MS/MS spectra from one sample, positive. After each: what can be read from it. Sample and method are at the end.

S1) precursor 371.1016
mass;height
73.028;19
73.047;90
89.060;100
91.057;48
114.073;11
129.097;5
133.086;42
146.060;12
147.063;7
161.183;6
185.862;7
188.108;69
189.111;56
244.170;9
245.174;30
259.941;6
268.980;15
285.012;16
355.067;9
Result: Small ions: 133.086 C6H13O3+, 89.060 C4H9O2+, 73.028 C3H5O2+. Commonly read as 133.086 (polyethylene glycol unit), 89.060 (polyethylene glycol unit), though other structures fit. Formula: undetermined. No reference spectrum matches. RT = 676 s

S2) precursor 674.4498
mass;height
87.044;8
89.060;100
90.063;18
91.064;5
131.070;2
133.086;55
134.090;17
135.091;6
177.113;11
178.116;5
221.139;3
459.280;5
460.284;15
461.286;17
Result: Tentatively Monensin B, COC(C(C)C(=O)O)C(C)C1OC2(CCC(C)(C3CCC(C)(C4OC(C5OC(O)(CO)C(C)CC5C)CC4C)O3)O2)CC(O)C1C or a related isomer (C35H60O11, [M+NH4]+). RT = 677 s.
Possible structures for C35H60O11 [M+NH4]+ (probability): Monensin B, COC(C(C)C(=O)O)C(C)C1OC2(CCC(C)(C3CCC(C)(C4OC(C5OC(O)(CO)C(C)CC5C)CC4C)O3)O2)CC(O)C1C, p=0.13 | not listed, p=0.87
Peak assignments: 87.044 C4H7O2+ | 89.060 C4H9O2+ | 133.086 C6H13O3+ | 177.113 C8H17O4+ | 459.280 C20H43O11+

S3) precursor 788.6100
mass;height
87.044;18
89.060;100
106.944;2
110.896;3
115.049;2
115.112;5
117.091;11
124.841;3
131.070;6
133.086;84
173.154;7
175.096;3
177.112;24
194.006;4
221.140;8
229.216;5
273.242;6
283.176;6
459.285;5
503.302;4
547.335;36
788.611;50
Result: Tentatively CCCCCCCCCCCCCCCCOCCOCCOCCOCCOCCOCCOCCOCCOCCOCCOCCOCCO or a related isomer (C40H82O13, [M+NH4]+). RT = 677 s.
Possible structures for C40H82O13 [M+NH4]+ (probability): CCCCCCCCCCCCCCCCOCCOCCOCCOCCOCCOCCOCCOCCOCCOCCOCCOCCO, p=0.40 | CCCCCCCCC(CCCCCC)COCCOCCOCCOCCOCCOCCOCCOCCOCCOCCOCCOCCO, p=0.05 | CCCCCCCCCCCCC(CC)COCCOCCOCCOCCOCCOCCOCCOCCOCCOCCOCCOCCO, p=0.03 | not listed, p=0.52
Peak assignments: 87.044 C4H7O2+ | 89.060 C4H9O2+ | 115.112 C7H15O+ | 117.091 C6H13O2+ | 131.070 C6H11O3+ | 133.086 C6H13O3+ | 173.154 C10H21O2+ | 177.112 C8H17O4+ | 229.216 C14H29O2+ | 273.242 C16H33O3+ | 283.176 C12H27O7+ | 547.335 C24H51O13+ | 788.611 C40H86NO13+ (precursor)

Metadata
Species: Burkholderia
Mass spectrometer: Orbitrap ID-X
Run details: medium: 2S4G; method: Orbitrap ID-X LC-MS/MS; extract: butanol
Data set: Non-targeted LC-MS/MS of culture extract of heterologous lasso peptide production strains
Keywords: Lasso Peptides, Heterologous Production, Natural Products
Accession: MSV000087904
